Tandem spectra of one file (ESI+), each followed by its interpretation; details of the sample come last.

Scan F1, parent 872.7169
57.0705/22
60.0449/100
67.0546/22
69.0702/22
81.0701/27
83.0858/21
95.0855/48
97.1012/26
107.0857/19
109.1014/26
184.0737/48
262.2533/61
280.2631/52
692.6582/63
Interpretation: Fragments with one fitting formula: 109.1014 C8H13+, 107.0857 C8H11+, 97.1012 C7H13+, 95.0855 C7H11+, 83.0858 C6H11+, 81.0701 C6H9+, 69.0702 C5H9+, 67.0546 C5H7+, 60.0449 C2H6NO+, 57.0705 C4H9+. It comes off at 460 s.

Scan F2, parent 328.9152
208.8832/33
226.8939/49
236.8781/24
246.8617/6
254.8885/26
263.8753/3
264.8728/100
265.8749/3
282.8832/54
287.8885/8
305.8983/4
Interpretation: Reads as inorganic or metal-containing ion. (p = 0.80). It comes off at 465 s.

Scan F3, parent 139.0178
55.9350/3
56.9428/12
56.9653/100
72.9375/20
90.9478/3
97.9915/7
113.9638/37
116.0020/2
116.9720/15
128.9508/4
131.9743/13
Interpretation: Reads as inorganic or metal-containing ion. (p = 0.80). It comes off at 466 s.

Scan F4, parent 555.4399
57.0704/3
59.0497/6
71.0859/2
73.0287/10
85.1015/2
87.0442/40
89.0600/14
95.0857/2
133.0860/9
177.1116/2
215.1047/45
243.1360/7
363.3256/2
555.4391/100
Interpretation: Fragments with one fitting formula: 89.0600 C4H9O2+, 87.0442 C4H7O2+, 73.0287 C3H5O2+, 71.0859 C5H11+, 59.0497 C3H7O+, 57.0704 C4H9+. Commonly read as 89.0600 (polyethylene glycol unit), though other structures fit. It comes off at 459 s.

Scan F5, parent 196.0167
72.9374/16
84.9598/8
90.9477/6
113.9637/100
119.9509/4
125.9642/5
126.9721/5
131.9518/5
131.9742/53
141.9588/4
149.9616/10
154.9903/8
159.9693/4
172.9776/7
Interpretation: Reads as inorganic or metal-containing ion. (p = 0.80). It comes off at 465 s.

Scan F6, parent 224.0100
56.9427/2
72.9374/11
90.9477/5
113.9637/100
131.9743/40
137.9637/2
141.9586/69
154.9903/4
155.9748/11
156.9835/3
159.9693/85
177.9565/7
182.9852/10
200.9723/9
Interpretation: Reads as inorganic or metal-containing ion. (p = 0.80). It comes off at 468 s.

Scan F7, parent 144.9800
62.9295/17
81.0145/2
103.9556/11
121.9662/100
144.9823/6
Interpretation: Reads as inorganic or metal-containing ion. A better scan would help confirm this. (p = 0.78). It comes off at 464 s.

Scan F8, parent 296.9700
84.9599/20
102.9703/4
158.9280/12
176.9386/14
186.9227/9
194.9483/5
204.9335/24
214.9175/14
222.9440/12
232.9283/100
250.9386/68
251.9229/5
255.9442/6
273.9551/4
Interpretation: Reads as inorganic or metal-containing ion. (p = 0.80). It comes off at 467 s.

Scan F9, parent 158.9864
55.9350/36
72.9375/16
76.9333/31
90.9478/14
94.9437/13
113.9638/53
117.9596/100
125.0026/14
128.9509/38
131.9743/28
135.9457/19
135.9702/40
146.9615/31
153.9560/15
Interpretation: Reads as inorganic or metal-containing ion. (p = 0.80). It comes off at 466 s.

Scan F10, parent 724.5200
57.0704/36 (C4H9+)
67.0546/35 (C5H7+)
69.0702/38 (C5H9+)
81.0700/33 (C6H9+)
83.0857/27 (C6H11+)
86.0966/22 (C5H12N+)
95.0857/54 (C7H11+)
109.1013/37 (C8H13+)
120.9662/100
121.1011/32
135.1167/28 (C10H15+)
145.9978/24 (C2H6NNaO3P+)
164.0086/89 (C2H8NNaO4P+)
184.0736/51
Interpretation: Ion formula C39H76NNaO7P+; adduct and structure open. Class: Glycerophospholipids. (p = 0.93). It comes off at 464 s.

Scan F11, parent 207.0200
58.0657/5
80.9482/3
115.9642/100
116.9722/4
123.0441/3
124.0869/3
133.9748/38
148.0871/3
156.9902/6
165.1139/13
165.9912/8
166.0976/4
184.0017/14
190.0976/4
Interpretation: Reads as inorganic or metal-containing ion. A better scan would help confirm this. (p = 0.78). It comes off at 461 s.

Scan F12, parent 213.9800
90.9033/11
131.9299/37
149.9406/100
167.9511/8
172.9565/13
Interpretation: Reads as inorganic or metal-containing ion. (p = 0.80). It comes off at 464 s.

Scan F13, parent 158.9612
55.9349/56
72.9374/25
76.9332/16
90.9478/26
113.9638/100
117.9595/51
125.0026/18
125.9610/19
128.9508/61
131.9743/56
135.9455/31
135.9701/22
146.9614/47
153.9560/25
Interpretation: Reads as inorganic or metal-containing ion. (p = 0.80). It comes off at 469 s.

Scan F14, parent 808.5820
57.0704/4 (C4H9+)
67.0547/6 (C5H7+)
69.0703/4 (C5H9+)
71.0859/4
81.0701/10 (C6H9+)
86.0966/47 (C5H12N+)
95.0856/9 (C7H11+)
97.1012/4
109.1012/4 (C8H13+)
146.9819/100 (C2H5NaO4P+)
184.0735/35
603.5370/4 (C39H71O4+)
625.5177/15
749.5102/6 (C41H75NaO8P+)
Interpretation: Ion formula probably C44H84NNaO8P+. Class: Glycerophospholipids. (p = 0.77). It comes off at 462 s.

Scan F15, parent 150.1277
58.0656/13 (C3H8N+)
67.9353/3
77.9989/2
87.0042/19
91.0543/94 (C7H7+)
92.0576/3
96.0092/2
110.0200/4
113.9637/6
126.9720/2
131.9743/4
150.1279/100 (C10H16N+ precursor)
Interpretation: [M]+ of C10H16N; best candidate, uncertain: Benzyltrimethylammonium, C[N+](C)(C)Cc1ccccc1. Class: Benzene and substituted derivatives. (p = 0.70). It comes off at 462 s.
Possible structures for C10H16N [M]+ (probability): Benzyltrimethylammonium, C[N+](C)(C)Cc1ccccc1: 0.70; something else: 0.30

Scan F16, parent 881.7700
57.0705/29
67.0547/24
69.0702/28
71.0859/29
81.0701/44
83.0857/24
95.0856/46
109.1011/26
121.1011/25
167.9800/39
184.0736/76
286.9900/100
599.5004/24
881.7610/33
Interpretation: Fragments with one fitting formula: 109.1011 C8H13+, 95.0856 C7H11+, 83.0857 C6H11+, 81.0701 C6H9+, 71.0859 C5H11+, 69.0702 C5H9+, 67.0547 C5H7+, 57.0705 C4H9+. It comes off at 461 s.

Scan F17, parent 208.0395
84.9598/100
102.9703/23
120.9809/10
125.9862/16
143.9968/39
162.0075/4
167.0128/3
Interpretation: Probably not a sample metabolite as such: calcium adduct ion, CaC7H10N3O2+. (p = 0.80). It comes off at 467 s.

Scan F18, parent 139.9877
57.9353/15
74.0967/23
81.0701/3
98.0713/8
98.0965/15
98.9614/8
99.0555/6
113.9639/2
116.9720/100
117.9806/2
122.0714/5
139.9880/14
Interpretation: Probably not a sample metabolite as such: nickel adduct ion, NiC4H6N2+. (p = 0.60). It comes off at 460 s.

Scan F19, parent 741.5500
57.0703/14 (C4H9+)
67.0547/15 (C5H7+)
81.0701/23 (C6H9+)
86.0966/71 (C5H12N+)
95.0857/22 (C7H11+)
120.9661/43
146.9818/53 (C2H5NaO4P+)
164.0084/40 (C2H8NNaO4P+)
184.0735/46
401.2299/18
558.4861/100
599.5028/15
682.4789/15 (C36H70NNaO7P+)
741.5580/14 (C39H79N2NaO7P+ precursor)
Interpretation: C39H79N2NaO7P+; most likely C39H79N2O7P as [M+Na]+. No structure assigned. A better scan would help confirm this. (p = 0.83). It comes off at 461 s.

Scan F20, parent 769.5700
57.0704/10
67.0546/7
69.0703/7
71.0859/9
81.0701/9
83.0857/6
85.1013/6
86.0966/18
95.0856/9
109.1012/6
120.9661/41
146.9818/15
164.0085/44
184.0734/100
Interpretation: Fragments with one fitting formula: 109.1012 C8H13+, 95.0856 C7H11+, 86.0966 C5H12N+, 85.1013 C6H13+, 83.0857 C6H11+, 81.0701 C6H9+, 71.0859 C5H11+, 69.0703 C5H9+, 67.0546 C5H7+, 57.0704 C4H9+. It comes off at 460 s.

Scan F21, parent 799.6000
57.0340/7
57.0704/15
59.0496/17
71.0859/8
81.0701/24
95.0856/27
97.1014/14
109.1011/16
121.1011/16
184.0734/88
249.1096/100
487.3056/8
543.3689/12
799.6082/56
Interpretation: Fragments with one fitting formula: 109.1011 C8H13+, 97.1014 C7H13+, 95.0856 C7H11+, 81.0701 C6H9+, 71.0859 C5H11+, 59.0496 C3H7O+, 57.0704 C4H9+, 57.0340 C3H5O+. It comes off at 458 s.

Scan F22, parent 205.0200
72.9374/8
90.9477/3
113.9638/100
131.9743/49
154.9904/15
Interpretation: Reads as inorganic or metal-containing ion. (p = 0.80). It comes off at 463 s.

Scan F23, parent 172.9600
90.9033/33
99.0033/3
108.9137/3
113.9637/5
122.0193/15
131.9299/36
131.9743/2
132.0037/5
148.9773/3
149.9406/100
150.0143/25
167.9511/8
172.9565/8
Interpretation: Reads as inorganic or metal-containing ion. (p = 0.80). It comes off at 464 s.

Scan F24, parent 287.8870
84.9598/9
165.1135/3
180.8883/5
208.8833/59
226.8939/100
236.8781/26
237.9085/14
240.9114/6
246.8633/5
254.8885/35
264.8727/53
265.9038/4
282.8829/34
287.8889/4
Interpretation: Reads as inorganic or metal-containing ion. (p = 0.80). It comes off at 468 s.

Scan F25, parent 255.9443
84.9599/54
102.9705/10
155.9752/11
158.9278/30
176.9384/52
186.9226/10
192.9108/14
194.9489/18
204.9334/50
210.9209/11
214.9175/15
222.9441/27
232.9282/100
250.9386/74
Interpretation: Reads as inorganic or metal-containing ion. (p = 0.80). It comes off at 468 s.

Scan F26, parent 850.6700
57.0705/31 (C4H9+)
67.0546/22 (C5H7+)
69.0703/21 (C5H9+)
71.0859/25 (C5H11+)
81.0702/42 (C6H9+)
83.0859/31 (C6H11+)
86.0966/28 (C5H12N+)
95.0857/56 (C7H11+)
109.1011/26 (C8H13+)
146.9818/28 (C2H5NaO4P+)
184.0735/100
551.5010/26
577.5196/57
850.6740/32 (C48H94NNaO7P+ precursor)
Interpretation: Ion formula probably C48H94NNaO7P+. Class: Glycerophospholipids. A better scan would help confirm this. (p = 0.75). It comes off at 459 s.

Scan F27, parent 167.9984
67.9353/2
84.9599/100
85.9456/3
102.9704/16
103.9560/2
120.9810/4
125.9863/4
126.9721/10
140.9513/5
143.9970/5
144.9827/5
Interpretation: Reads as inorganic or metal-containing ion. (p = 0.80). It comes off at 465 s.

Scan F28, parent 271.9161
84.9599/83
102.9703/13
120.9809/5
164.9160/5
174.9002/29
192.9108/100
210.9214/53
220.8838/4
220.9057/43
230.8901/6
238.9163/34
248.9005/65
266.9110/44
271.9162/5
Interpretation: Reads as inorganic or metal-containing ion. (p = 0.80). It comes off at 467 s.

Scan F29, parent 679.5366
60.0449/7 (C2H6NO+)
67.0546/7 (C5H7+)
81.0701/11 (C6H9+)
84.0446/7 (C4H6NO+)
95.0856/11 (C7H11+)
264.2685/7 (C18H34N+)
265.2719/7
307.2820/7
308.2939/8 (C20H38NO+)
326.3052/15 (C20H40NO2+)
520.5074/8 (C34H66NO2+)
537.5074/8
538.5195/100 (C34H68NO3+)
539.5232/13
Interpretation: C36H76N2O7P+; most likely C36H75N2O7P as [M+H]+. No structure assigned. Class: Glycerophospholipids. (p = 0.81). It comes off at 463 s.

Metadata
Source: Homo sapiens
MS platform: Q Exactive
Run details: clinical group: healthy; method: C18 positive ESI, Q Exactive; material: arm skin; extract: ethanol-water (9:1)
Study: Amerindians UrbanizationGradient
